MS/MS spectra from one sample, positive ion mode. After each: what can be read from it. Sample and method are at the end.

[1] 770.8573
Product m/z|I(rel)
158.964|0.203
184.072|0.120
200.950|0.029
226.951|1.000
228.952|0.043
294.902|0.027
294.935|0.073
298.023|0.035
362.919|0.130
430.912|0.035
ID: Likely salt cluster ion: C11H7O18F6Na10+. (p = 0.90). Retention 725 s.

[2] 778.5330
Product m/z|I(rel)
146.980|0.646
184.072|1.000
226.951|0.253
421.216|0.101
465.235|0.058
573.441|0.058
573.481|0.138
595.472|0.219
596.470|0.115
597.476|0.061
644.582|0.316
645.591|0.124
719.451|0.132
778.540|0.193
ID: C44H77NO8P+; most likely C44H76NO8P as [M+H]+. No structure assigned. Likely class: Glycerophospholipids. (p = 0.82). Retention 700 s.
Assigned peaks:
  778.540 C44H77NO8P+ precursor
  573.441 C36H62O3P+
  465.235 C25H38O6P+
  184.072 C5H15NO4P+

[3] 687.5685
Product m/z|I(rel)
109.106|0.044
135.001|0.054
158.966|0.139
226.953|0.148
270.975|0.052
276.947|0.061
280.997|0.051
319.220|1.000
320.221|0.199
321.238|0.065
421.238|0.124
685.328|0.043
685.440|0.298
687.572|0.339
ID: Ion formula probably C45H76NaO3+. A better scan would help confirm this. Much of the strong signal is not assigned to this ion. Retention 715 s.

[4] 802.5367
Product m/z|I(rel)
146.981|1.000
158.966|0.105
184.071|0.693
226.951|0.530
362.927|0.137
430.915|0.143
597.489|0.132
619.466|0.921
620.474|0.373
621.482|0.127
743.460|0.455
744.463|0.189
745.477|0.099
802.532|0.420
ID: Ion formula probably C46H77NO8P+. (p = 0.73). Retention 733 s.
Assigned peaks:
  802.532 C46H77NO8P+ precursor
  745.477 C43H70O8P+
  743.460 C43H68O8P+
  620.474 C37H67NO4P+
  184.071 C5H15NO4P+

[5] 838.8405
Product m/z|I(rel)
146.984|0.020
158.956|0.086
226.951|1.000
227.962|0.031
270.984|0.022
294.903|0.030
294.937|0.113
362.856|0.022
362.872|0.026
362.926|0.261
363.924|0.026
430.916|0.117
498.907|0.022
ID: Likely salt cluster ion: C12H8O20F6Na11+. (p = 0.89). Retention 723 s.

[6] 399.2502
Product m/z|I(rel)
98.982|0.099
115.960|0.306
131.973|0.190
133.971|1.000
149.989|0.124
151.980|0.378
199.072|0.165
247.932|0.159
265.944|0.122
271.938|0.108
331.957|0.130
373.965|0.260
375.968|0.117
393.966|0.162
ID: Ion formula probably C18H40O7P+. Much of the strong signal is not assigned to this ion. Retention 757 s.

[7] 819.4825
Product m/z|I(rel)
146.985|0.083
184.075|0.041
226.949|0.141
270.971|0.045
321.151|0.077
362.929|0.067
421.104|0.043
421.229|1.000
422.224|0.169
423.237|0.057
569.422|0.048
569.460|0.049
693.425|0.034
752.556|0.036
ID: Ion formula probably C36H78NaO14P2+. A better scan would help confirm this. (p = 0.80). Retention 697 s.
Structure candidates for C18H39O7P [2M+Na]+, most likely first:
  Tri(butoxyethyl)phosphate, CCCCOCCOP(=O)(OCCOCCCC)OCCOCCCC 0.30
  not listed 0.70

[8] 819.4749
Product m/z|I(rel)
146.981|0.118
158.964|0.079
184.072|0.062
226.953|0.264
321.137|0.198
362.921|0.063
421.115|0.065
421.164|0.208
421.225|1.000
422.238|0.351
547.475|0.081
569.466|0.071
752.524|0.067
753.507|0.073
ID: Ion formula probably C36H78NaO14P2+. (p = 0.74). Retention 715 s.
Structure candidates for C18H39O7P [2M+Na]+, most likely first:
  Tri(butoxyethyl)phosphate, CCCCOCCOP(=O)(OCCOCCCC)OCCOCCCC 0.30
  not listed 0.70

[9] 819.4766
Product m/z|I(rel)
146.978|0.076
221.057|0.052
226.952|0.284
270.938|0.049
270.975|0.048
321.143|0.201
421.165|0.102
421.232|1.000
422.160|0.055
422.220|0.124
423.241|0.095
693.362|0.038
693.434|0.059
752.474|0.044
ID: Ion formula probably C36H78NaO14P2+. (p = 0.74). Retention 710 s.
Assigned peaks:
  226.952 C4H5O7P2+

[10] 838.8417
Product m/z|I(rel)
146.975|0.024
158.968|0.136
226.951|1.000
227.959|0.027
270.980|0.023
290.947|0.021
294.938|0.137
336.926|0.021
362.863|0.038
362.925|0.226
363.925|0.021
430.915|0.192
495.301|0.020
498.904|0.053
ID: Likely salt cluster ion: C12H8O20F6Na11+. (p = 0.89). Retention 725 s.

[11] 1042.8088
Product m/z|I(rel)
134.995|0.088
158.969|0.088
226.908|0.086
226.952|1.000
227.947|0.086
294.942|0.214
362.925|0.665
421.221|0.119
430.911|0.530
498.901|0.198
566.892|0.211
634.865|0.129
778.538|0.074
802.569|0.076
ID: Likely salt cluster ion: C15H11O26F6Na14+. (p = 0.94). Retention 714 s.

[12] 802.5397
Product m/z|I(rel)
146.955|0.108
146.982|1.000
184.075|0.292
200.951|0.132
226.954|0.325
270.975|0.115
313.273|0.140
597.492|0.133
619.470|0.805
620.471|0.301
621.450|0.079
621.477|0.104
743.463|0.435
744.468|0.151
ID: Ion formula probably C46H77NO8P+. (p = 0.73). Retention 726 s.
Assigned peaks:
  743.463 C43H68O8P+
  313.273 C19H37O3+
  184.075 C12H10NO+

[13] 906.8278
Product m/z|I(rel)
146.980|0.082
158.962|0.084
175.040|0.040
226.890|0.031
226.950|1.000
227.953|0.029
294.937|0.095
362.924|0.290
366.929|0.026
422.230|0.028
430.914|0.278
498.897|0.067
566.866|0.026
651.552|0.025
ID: Likely salt cluster ion: C13H13O26Na14+. (p = 0.90). Retention 706 s.

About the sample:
Source given for the study: animalia
Mass spectrometer: maXis
Preparation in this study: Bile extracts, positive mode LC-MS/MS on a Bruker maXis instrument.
Method: positive mode LC-MS/MS, maXis
Material: bile
Study: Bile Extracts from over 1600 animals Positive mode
Keywords: Bile Acids, Animals, Bile Salts
